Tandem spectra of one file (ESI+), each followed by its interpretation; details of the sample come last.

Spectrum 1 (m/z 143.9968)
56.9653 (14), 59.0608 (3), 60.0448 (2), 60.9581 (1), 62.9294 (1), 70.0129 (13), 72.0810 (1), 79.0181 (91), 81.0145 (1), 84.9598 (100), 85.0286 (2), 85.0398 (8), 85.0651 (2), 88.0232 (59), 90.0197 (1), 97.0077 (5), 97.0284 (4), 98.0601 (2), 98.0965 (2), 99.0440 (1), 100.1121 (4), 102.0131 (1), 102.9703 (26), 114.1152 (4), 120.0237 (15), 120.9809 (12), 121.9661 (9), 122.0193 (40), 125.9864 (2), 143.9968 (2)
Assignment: Fragments with one fitting formula: 79.0181 C5H3O+. Elutes at 145 s.

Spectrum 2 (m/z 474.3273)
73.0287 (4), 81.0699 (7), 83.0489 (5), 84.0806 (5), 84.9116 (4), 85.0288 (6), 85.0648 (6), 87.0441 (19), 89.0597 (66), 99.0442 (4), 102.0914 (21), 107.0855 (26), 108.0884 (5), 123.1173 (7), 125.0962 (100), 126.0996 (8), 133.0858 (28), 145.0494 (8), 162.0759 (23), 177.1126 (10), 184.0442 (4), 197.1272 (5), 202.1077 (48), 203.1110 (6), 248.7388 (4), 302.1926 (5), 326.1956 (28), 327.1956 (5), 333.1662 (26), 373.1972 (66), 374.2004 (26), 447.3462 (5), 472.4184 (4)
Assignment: The ion is C21H48NO10+. Class: Organooxygen compounds. A better scan would help confirm this. Elutes at 142 s.
Peak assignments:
- 73.0287 C3H5O2+
- 81.0699 C6H9+
- 83.0489 C5H7O+
- 85.0288 C4H5O2+
- 85.0648 C5H9O+
- 87.0441 C4H7O2+
- 89.0597 C4H9O2+
- 99.0442 C5H7O2+
- 107.0855 C8H11+
- 123.1173 C9H15+
- 125.0962 C8H13O+
- 133.0858 C6H13O3+
- 145.0494 C6H9O4+
- 162.0759 C6H12NO4+
- 177.1126 C8H17O4+
- 202.1077 C9H16NO4+

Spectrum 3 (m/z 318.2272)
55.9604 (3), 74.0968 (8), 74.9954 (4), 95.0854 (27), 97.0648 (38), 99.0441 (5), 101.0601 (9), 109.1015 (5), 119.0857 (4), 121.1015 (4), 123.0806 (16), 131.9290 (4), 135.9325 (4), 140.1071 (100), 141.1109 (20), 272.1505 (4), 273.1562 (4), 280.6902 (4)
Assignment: The ion is C16H32NO5+. A better scan would help confirm this. Elutes at 148 s.
Peak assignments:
- 95.0854 C7H11+
- 97.0648 C6H9O+
- 99.0441 C5H7O2+
- 101.0601 C5H9O2+
- 109.1015 C8H13+
- 123.0806 C8H11O+

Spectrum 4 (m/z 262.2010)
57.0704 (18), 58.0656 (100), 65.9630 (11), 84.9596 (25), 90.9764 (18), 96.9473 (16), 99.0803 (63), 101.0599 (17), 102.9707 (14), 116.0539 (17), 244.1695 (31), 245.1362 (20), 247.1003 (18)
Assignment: Tentative composition C13H28NO4+. Elutes at 145 s.
Candidates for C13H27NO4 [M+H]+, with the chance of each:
- 0.21 2-[2-[2-(methylamino)ethoxy]ethoxy]ethyl hexanoate, CCCCCC(=O)OCCOCCOCCNC
- 0.79 something else
Peak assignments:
- 57.0704 C4H9+
- 58.0656 C3H8N+
- 99.0803 C6H11O+
- 101.0599 C5H9O2+

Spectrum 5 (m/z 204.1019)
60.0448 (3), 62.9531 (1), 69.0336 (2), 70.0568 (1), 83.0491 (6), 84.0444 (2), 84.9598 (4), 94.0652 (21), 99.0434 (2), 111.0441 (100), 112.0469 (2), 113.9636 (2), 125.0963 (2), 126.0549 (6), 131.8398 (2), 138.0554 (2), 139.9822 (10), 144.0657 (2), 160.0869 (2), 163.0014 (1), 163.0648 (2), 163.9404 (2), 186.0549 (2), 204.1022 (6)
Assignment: Tentatively [5-(anilinomethyl)furan-2-yl]methanol, OCc1ccc(CNc2ccccc2)o1 (C12H13NO2, [M+H]+). Elutes at 139 s.
Candidates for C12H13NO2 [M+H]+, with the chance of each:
- 0.52 [5-(anilinomethyl)furan-2-yl]methanol, OCc1ccc(CNc2ccccc2)o1
- 0.04 3-[(phenylamino)methylidene]pentane-2,4-dione, CC(=O)C(=CNc1ccccc1)C(C)=O
- 0.44 something else
Peak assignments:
- 83.0491 C5H7O+
- 94.0652 C6H8N+
- 111.0441 C6H7O2+ (C6H7N lost)
- 126.0549 C6H8NO2+ (C6H6 lost)
- 204.1022 precursor

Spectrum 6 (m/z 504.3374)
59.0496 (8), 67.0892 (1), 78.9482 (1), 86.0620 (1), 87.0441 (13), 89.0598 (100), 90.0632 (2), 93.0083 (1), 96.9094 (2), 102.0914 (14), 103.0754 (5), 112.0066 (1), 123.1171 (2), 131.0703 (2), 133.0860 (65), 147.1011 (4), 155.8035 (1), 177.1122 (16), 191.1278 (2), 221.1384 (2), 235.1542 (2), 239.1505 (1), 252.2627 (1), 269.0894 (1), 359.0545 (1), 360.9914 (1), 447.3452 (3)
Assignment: Tentatively CCOCCOCCOCCOCCOCCOCCOCCOCCOCCOCCO (C22H46O11, [M+NH4]+). Elutes at 136 s.
Candidates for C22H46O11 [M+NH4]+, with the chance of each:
- 0.61 CCOCCOCCOCCOCCOCCOCCOCCOCCOCCOCCO
- 0.03 OCCOCCOCCOCCOCCCCOCCOCCOCCOCCOCCO
- 0.36 something else
Peak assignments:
- 59.0496 C3H7O+
- 87.0441 C4H7O2+
- 89.0598 C4H9O2+
- 103.0754 C5H11O2+
- 133.0860 C6H13O3+
- 147.1011 C7H15O3+
- 177.1122 C8H17O4+

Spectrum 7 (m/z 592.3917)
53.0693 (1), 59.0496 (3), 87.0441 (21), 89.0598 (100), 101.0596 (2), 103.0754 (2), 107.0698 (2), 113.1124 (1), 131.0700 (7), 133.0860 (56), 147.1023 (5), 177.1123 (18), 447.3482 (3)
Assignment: Likely formula C26H54O13 ([M+NH4]+, ion C26H58NO13+). Class: Organooxygen compounds. Elutes at 142 s.
Candidates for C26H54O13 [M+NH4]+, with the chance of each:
- 0.16 CCOCCOCCOCCOCCOCCOCCOCCOCCOCCOCCOCCOCCO
- 0.09 OCCOCCOCCOCCOCCOCCCCOCCOCCOCCOCCOCCOCCO
- 0.75 something else
Peak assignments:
- 87.0441 C4H7O2+
- 89.0598 C4H9O2+
- 131.0700 C6H11O3+
- 133.0860 C6H13O3+
- 147.1023 C7H15O3+
- 177.1123 C8H17O4+

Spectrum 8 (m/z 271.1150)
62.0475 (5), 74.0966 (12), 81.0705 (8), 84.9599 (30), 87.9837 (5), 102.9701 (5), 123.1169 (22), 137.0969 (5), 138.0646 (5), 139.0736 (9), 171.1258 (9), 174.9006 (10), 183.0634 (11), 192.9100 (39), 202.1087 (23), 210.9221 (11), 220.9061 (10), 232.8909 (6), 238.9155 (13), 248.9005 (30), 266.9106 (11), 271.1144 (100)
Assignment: Likely inorganic or metal-containing ion. A better scan would help confirm this. Elutes at 133 s.

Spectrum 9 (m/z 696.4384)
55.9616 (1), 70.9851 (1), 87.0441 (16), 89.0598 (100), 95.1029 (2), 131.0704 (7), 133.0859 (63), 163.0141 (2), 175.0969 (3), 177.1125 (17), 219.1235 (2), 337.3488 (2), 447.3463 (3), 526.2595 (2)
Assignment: [M+NH4]+ of C30H62O16, probably HO-PEG15-OH, OCCOCCOCCOCCOCCOCCOCCOCCOCCOCCOCCOCCOCCOCCOCCO. Class: Organooxygen compounds. Elutes at 136 s.
Candidates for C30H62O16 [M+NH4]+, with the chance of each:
- 0.89 HO-PEG15-OH, OCCOCCOCCOCCOCCOCCOCCOCCOCCOCCOCCOCCOCCOCCOCCO
- 0.11 something else
Peak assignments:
- 87.0441 C4H7O2+
- 89.0598 C4H9O2+ from *CCOCCO
- 131.0704 C6H11O3+
- 133.0859 C6H13O3+ from *CCOCCOCCO
- 177.1125 C8H17O4+ from *CCOCCOCCOCCO

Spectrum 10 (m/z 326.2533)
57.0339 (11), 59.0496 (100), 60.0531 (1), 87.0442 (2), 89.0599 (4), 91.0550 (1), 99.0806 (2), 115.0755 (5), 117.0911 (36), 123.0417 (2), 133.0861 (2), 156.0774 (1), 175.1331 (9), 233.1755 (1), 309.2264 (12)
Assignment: [M+NH4]+ of C15H32O6, probably PPG (5), CC(O)COC(C)COC(C)COC(C)COC(C)CO. Class: Organooxygen compounds. Elutes at 149 s.
Candidates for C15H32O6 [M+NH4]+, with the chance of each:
- 0.71 PPG (5), CC(O)COC(C)COC(C)COC(C)COC(C)CO
- 0.09 OCCCOCCCOCCCOCCCOCCCO
- 0.03 CC(O)COCC(C)OC(C)COCC(C)OC(C)CO
- 0.17 something else
Peak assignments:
- 57.0339 C3H5O+
- 59.0496 C3H7O+
- 115.0755 C6H11O2+
- 117.0911 C6H13O2+
- 175.1331 C9H19O3+
- 309.2264 C15H33O6+ (NH3 lost)

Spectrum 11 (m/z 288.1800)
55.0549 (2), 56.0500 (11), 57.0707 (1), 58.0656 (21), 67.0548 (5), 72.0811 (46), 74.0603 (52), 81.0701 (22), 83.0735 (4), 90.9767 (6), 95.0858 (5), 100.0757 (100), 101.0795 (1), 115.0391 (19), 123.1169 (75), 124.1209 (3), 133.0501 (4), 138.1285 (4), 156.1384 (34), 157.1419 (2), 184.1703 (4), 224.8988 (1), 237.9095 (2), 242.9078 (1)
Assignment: [M+H]+ of C14H25NO5, probably COC(=O)CCC(=O)OC1CC(C)(C)N(O)C(C)(C)C1. Elutes at 145 s.
Candidates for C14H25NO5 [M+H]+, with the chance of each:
- 0.73 COC(=O)CCC(=O)OC1CC(C)(C)N(O)C(C)(C)C1
- 0.27 something else
Peak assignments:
- 56.0500 C3H6N+
- 58.0656 C3H8N+
- 67.0548 C5H7+
- 72.0811 C4H10N+
- 74.0603 C3H8NO+
- 81.0701 C6H9+
- 95.0858 C7H11+
- 100.0757 C5H10NO+
- 115.0391 C5H7O3+ from *C(=O)CCC(=O)OC
- 123.1169 C9H15+
- 133.0501 C5H9O4+ from *OC(=O)CCC(=O)OC
- 156.1384 C9H18NO+ from *C1CC(C)(C)N(O)C(C)(C)C1
- 184.1703 C11H22NO+

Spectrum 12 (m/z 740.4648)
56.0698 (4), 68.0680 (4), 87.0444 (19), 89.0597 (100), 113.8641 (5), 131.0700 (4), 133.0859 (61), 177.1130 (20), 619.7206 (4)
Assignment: [M+NH4]+ of C32H66O17, probably HO-PEG16-OH, OCCOCCOCCOCCOCCOCCOCCOCCOCCOCCOCCOCCOCCOCCOCCOCCO. Class: Organooxygen compounds. Elutes at 139 s.
Candidates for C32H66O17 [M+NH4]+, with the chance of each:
- 0.83 HO-PEG16-OH, OCCOCCOCCOCCOCCOCCOCCOCCOCCOCCOCCOCCOCCOCCOCCOCCO
- 0.17 something else
Peak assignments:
- 87.0444 C4H7O2+
- 89.0597 C4H9O2+ from *CCOCCO
- 131.0700 C6H11O3+
- 133.0859 C6H13O3+ from *CCOCCOCCO
- 177.1130 C8H17O4+ from *CCOCCOCCOCCO

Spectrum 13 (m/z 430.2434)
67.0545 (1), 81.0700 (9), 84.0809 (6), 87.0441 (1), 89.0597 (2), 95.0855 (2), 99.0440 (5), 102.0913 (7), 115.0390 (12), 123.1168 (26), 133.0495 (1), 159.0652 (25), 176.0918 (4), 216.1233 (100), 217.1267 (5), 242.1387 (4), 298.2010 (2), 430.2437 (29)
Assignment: [M+H]+ of C21H35NO8, probably COC(=O)CCC(=O)OCCN1C(C)(C)CC(OC(=O)CCC(=O)OC)CC1(C)C. Class: Carboxylic acids and derivatives. Elutes at 135 s.
Candidates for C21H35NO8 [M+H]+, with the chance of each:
- 0.78 COC(=O)CCC(=O)OCCN1C(C)(C)CC(OC(=O)CCC(=O)OC)CC1(C)C
- 0.22 something else
Peak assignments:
- 81.0700 C6H9+
- 84.0809 C5H10N+ tetrahydropyridinium (piperidine type)
- 99.0440 C5H7O2+
- 102.0913 C5H12NO+
- 115.0390 C5H7O3+ from *C(=O)CCC(=O)OC
- 123.1168 C9H15+
- 159.0652 C7H11O4+ from *CCOC(=O)CCC(=O)OC
- 216.1233 C10H18NO4+
- 242.1387 C12H20NO4+
- 430.2437 precursor

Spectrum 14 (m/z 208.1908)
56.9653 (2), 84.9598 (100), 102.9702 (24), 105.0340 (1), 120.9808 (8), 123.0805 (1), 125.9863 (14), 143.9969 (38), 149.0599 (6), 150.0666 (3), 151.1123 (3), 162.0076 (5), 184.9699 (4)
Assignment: Tentative composition C10H26NO3+. The call may need more than this one scan. Some main peaks are unassigned, so the spectrum may be mixed. Elutes at 134 s.

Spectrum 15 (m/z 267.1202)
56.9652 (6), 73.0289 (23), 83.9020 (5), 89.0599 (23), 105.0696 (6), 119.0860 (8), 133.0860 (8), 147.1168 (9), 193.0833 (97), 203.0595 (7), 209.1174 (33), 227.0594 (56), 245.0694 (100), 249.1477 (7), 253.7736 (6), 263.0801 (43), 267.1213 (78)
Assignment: Tentative composition C12H20NaO5+. A better scan would help confirm this. Elutes at 139 s.

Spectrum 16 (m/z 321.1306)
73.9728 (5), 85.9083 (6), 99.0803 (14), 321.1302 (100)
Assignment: Tentative composition C15H22NaO6+. Elutes at 137 s.
Peak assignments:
- 99.0803 C6H11O+
- 321.1302 precursor

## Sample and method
Source given for the study: environmental samples
MS platform: Q Exactive
Preparation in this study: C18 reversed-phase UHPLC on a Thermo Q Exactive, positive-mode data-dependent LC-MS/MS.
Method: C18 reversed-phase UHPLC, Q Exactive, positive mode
Project: EMP 500 Metabolomics
Repository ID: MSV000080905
